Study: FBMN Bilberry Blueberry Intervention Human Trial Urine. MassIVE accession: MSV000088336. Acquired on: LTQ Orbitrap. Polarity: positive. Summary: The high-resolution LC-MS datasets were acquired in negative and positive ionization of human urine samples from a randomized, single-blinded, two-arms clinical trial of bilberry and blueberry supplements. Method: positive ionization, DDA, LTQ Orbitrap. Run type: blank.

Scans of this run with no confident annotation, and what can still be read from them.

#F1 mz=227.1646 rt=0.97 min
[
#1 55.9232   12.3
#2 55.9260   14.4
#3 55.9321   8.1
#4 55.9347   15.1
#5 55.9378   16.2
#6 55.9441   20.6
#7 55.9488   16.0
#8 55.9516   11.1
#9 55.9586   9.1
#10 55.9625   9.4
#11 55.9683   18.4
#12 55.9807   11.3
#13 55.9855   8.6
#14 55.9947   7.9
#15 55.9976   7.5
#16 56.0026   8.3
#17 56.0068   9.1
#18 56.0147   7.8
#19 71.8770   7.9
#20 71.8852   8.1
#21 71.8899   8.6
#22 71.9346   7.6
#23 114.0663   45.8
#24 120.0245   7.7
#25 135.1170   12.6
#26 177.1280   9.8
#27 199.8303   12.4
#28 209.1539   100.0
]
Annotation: Precursor loses H2O to 209.1539. No formula scored well. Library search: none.

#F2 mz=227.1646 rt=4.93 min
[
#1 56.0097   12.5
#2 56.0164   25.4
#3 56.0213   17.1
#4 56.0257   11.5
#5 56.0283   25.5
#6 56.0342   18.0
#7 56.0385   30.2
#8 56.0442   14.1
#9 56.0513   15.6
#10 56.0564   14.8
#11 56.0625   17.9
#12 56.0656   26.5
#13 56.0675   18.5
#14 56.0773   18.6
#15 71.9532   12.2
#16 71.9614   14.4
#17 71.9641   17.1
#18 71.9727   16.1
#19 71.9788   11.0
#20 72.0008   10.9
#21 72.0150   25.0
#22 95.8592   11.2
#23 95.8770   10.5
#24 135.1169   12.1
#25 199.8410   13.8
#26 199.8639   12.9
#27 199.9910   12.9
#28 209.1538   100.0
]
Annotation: Precursor loses H2O to 209.1538. No formula scored well. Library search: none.

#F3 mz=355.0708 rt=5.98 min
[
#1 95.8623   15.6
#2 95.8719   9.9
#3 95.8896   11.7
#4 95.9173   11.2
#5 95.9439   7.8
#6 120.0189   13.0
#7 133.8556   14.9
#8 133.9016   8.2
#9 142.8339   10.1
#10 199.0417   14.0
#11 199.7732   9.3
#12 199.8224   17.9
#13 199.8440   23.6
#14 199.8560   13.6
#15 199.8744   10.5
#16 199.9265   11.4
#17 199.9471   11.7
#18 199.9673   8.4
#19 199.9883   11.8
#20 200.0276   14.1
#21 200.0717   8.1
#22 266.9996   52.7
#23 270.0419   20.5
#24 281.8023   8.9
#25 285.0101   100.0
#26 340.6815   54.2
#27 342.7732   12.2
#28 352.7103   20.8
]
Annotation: Likely inorganic or metal-containing ion.

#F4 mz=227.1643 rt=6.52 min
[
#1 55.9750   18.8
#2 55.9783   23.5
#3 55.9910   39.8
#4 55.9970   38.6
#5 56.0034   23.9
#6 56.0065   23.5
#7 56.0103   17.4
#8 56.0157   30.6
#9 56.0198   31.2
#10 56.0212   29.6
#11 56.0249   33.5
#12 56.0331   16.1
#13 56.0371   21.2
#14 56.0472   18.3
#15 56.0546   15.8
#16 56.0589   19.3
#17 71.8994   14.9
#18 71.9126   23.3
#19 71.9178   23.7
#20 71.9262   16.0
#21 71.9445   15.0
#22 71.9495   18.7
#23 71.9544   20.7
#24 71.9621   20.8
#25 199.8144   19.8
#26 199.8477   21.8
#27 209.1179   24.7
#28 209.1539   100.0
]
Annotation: Precursor loses H2O to 209.1539. No formula scored well. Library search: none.

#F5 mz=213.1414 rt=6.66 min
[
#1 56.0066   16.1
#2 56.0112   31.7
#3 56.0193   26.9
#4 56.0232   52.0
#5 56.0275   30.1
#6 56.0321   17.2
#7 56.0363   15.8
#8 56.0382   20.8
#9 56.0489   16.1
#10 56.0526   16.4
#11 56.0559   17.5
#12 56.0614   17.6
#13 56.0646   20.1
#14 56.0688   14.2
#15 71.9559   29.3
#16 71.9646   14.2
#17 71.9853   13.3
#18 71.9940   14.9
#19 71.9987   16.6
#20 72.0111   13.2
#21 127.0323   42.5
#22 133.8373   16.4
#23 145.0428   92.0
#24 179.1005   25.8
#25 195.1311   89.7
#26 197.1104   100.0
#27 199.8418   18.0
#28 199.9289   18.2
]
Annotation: Precursor loses H2O to 195.1311. No formula scored well. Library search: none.

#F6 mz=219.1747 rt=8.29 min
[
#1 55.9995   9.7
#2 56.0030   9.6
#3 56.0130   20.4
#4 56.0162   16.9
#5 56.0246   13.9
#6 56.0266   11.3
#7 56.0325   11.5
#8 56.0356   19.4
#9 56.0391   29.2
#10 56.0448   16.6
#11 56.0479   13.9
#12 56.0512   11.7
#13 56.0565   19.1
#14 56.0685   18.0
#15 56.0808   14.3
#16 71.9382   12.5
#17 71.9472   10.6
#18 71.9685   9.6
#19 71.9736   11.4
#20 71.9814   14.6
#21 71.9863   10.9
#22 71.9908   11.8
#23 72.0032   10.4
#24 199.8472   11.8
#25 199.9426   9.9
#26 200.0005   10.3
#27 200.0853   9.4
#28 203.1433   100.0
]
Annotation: No formula scored well. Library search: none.

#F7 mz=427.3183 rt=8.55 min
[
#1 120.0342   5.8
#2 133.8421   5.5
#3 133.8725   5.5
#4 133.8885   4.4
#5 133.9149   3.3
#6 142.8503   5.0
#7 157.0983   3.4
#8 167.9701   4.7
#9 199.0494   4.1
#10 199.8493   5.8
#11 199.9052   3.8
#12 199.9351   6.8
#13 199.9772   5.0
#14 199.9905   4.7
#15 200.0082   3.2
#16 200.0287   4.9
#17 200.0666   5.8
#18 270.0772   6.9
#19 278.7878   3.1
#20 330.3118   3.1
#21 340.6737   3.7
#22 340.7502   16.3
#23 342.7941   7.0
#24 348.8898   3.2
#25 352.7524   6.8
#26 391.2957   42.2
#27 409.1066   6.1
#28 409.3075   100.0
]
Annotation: Precursor loses H2O to 409.3075, 2 H2O to 391.2957. No formula scored well. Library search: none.

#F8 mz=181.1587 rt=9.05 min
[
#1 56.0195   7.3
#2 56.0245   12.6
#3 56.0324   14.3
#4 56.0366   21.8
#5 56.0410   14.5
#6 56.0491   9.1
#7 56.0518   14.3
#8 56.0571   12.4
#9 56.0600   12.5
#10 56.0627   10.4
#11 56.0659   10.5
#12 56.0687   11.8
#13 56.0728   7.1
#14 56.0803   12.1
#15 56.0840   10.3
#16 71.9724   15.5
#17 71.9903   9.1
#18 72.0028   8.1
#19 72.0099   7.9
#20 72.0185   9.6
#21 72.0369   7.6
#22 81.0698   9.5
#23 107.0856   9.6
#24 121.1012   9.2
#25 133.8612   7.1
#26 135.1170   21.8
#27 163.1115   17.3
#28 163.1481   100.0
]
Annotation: Ion C12H21O+, likely [M+H]+ of C12H20O; structure open. Some main peaks are unassigned, so the spectrum may be mixed.

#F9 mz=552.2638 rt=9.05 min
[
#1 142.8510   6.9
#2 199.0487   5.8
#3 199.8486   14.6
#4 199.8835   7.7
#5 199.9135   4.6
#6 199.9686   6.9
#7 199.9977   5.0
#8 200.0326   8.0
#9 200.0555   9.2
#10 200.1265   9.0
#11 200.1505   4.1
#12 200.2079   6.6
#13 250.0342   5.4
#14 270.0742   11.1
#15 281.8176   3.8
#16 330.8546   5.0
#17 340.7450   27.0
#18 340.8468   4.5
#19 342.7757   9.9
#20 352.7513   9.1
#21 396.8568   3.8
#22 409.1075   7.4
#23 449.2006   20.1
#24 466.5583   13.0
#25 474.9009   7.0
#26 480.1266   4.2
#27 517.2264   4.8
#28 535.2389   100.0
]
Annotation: No formula scored well. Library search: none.

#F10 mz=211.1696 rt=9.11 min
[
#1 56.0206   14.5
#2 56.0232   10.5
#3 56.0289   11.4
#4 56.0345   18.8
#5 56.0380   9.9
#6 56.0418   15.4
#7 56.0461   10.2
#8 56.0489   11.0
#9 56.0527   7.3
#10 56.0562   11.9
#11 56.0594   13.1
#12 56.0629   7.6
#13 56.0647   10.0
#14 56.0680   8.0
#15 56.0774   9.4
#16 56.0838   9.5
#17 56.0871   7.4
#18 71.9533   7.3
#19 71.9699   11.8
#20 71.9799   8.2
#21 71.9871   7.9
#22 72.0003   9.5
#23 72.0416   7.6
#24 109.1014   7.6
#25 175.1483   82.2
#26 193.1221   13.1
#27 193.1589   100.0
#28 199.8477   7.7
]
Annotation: Best ion formula, uncertain: C13H23O2+.
Fragment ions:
- 193.1589 = C13H21O+ loss of H2O
- 175.1483 = C13H19+ loss of 2 H2O
- 109.1014 = C8H13+ loss of C5H10O2

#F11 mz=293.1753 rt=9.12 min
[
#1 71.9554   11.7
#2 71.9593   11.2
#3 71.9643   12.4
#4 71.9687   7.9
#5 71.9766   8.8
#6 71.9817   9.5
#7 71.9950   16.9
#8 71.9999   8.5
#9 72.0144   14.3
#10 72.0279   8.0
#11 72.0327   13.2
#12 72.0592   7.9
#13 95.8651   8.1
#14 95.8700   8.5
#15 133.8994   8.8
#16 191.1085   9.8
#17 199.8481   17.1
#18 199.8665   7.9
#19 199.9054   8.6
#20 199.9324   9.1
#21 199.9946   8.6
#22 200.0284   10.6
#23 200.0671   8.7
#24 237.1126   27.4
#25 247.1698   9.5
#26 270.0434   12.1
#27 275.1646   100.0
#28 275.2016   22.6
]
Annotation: Precursor loses H2O to 275.1646, C4H8 to 237.1126. Candidate ion formulas, none certain: C17H25O4+ (score 0.32, explains 13%). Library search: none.

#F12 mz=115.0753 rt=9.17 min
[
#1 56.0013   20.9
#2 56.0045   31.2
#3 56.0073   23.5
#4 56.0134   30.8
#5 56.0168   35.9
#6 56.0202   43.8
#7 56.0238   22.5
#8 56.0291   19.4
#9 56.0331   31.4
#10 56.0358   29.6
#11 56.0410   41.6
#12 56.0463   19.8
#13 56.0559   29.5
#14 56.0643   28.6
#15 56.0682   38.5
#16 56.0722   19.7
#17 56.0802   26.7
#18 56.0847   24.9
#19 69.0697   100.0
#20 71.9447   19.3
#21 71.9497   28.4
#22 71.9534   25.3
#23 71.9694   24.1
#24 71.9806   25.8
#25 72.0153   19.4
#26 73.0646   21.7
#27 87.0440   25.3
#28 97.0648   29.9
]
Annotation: Composition C6H11O2+; not identified further. Some main peaks are unassigned, so the spectrum may be mixed.

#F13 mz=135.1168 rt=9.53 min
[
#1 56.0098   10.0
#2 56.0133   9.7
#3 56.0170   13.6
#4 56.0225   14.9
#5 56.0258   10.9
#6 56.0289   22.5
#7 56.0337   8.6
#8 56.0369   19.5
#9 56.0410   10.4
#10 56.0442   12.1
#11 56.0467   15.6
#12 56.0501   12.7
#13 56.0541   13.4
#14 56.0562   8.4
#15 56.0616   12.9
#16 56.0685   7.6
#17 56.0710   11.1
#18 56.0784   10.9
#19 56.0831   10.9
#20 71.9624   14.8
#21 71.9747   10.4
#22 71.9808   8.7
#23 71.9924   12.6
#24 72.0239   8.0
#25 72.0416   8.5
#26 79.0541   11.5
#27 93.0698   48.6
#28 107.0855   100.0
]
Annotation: Composition C10H15+; not identified further. Some main peaks are unassigned, so the spectrum may be mixed.

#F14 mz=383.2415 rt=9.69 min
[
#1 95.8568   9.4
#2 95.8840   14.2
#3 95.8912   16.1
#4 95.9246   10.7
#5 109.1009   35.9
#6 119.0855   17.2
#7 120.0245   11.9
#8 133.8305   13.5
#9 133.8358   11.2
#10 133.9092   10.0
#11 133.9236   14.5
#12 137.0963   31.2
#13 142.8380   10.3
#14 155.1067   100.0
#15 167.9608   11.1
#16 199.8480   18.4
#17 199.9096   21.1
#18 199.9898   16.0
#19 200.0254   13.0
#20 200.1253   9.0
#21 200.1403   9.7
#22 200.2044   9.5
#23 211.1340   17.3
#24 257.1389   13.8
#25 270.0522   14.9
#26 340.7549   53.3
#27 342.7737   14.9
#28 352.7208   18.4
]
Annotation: No formula scored well. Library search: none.

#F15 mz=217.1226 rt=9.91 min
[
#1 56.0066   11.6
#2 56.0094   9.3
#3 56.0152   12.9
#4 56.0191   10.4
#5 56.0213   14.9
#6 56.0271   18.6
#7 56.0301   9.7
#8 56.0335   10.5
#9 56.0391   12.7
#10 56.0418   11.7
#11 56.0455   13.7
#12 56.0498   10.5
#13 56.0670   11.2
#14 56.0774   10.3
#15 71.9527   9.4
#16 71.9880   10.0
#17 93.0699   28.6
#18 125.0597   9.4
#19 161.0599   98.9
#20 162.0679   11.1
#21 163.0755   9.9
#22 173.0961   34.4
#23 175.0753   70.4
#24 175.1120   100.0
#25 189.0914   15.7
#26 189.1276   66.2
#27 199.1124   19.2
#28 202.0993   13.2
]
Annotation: Best ion formula, uncertain: C14H17O2+.
Fragment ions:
- 202.0993 = C13H14O2+•
- 189.1276 = C13H17O+ loss of CO
- 189.0914 = C12H13O2+ loss of C2H4
- 175.1120 = C12H15O+ loss of C2H2O
- 175.0753 = C11H11O2+ loss of C3H6
- 173.0961 = C12H13O+ loss of C2H4O
- 163.0755 = C10H11O2+ loss of C4H6
- 162.0679 = C10H10O2+•
- 161.0599 = C10H9O2+ loss of C4H8
- 125.0597 = C7H9O2+ loss of C7H8
- 93.0699 = C7H9+ loss of C7H8O2

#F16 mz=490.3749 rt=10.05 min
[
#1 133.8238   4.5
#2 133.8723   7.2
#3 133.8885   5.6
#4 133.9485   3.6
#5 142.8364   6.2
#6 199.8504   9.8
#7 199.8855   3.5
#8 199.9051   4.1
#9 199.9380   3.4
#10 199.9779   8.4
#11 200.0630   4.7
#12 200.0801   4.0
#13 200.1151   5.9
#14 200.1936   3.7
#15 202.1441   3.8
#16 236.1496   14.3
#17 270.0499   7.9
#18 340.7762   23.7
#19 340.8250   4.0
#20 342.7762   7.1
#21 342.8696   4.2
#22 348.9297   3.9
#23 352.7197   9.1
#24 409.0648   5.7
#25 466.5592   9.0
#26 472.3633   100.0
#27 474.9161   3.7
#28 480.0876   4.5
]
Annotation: Precursor loses H2O to 472.3633. Candidate ion formulas, none certain: C26H52NO7+ (score 0.14, explains 23%). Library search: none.

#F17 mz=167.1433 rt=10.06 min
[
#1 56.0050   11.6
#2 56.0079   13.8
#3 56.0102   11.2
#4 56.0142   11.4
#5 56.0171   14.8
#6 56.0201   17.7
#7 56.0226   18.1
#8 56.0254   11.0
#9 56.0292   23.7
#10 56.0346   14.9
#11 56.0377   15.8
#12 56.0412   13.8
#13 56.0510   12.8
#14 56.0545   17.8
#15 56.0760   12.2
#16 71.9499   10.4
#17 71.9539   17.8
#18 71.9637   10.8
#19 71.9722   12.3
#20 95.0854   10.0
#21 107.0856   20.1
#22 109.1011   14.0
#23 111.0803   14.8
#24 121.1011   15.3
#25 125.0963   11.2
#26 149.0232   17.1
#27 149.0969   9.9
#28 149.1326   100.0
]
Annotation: Best ion formula, uncertain: C11H19O+. Some main peaks are unassigned, so the spectrum may be mixed.

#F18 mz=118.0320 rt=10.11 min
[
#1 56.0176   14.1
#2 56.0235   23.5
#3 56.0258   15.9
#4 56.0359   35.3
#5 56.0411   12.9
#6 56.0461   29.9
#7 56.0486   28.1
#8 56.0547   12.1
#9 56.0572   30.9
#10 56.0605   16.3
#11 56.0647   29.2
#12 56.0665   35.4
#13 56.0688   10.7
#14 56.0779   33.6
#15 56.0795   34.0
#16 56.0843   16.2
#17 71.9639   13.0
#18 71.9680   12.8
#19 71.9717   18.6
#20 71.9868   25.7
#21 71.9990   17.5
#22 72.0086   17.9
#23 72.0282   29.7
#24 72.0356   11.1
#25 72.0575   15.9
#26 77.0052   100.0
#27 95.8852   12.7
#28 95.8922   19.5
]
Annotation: Best ion formula, uncertain: C4H8NOS+. Some main peaks are unassigned, so the spectrum may be mixed.

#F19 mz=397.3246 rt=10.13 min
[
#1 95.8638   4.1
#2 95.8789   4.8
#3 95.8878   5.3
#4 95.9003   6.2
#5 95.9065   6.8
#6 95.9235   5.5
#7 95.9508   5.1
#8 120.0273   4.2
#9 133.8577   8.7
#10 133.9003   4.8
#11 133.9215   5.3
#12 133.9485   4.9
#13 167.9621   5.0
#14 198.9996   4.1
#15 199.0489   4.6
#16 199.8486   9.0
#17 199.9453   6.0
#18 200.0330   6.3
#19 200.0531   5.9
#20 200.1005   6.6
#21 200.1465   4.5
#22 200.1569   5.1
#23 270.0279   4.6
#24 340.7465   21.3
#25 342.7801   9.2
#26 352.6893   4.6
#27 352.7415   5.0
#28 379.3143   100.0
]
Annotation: Precursor loses H2O to 379.3143. Candidate ion formulas, none certain: C23H45N2OS+ (score 0.13, explains 21%). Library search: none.
